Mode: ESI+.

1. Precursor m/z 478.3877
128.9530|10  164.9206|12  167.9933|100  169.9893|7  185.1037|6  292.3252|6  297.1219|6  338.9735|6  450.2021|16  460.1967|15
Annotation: Ion formula probably C29H52NO4+. This scan alone may not settle the call. Much of the strong signal is not assigned to this ion. tR 674 s.

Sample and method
Sample origin: Homo sapiens
Instrument: LTQ Velos ETD
Preparation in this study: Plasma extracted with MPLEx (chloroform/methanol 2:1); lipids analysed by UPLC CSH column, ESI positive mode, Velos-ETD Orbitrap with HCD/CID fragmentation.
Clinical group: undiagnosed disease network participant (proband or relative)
Material: blood plasma
Method: LC-MS/MS lipidomics, positive mode
Study: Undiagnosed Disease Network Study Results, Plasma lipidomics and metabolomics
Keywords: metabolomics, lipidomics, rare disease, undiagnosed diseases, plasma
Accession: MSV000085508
